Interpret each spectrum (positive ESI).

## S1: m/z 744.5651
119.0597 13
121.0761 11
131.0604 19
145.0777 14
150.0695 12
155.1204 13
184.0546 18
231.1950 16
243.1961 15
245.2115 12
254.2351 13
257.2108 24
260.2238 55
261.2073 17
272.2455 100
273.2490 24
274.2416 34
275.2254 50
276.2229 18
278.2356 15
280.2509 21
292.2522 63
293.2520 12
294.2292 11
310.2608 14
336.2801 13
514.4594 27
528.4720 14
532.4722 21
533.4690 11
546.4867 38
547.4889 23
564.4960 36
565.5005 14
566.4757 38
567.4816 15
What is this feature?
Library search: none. No formula scored well. By mass alone: 131.0604 C8H7N2+, 121.0761 C7H9N2+. Elutes at 382 s.

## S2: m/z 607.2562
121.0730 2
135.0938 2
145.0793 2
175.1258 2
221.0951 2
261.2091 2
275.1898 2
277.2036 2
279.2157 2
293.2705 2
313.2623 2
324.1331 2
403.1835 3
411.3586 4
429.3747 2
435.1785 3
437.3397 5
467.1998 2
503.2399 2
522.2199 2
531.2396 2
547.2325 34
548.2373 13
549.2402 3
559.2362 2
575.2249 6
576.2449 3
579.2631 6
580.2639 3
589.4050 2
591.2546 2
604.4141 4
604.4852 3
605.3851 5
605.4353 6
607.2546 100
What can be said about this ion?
Best ion formula, uncertain: C35H35N4O6+. Elutes at 383 s.

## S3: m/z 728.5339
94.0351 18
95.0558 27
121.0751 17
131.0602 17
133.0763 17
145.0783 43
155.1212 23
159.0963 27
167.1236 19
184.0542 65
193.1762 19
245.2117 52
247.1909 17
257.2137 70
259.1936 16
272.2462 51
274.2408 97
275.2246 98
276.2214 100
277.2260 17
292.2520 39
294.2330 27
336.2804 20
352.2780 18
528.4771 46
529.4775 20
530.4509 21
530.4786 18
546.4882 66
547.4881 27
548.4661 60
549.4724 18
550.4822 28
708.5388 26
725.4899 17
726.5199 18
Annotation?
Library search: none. No formula scored well. By mass alone: 131.0602 C8H7N2+. Elutes at 383 s.

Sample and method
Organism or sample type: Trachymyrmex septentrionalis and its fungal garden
Acquired on: impact HD
Sample: extract: dichloromethane:methanol 2:1; latitude and longitude as deposited: 39.87 N, 74.53 W; material: fungus garden
Dataset: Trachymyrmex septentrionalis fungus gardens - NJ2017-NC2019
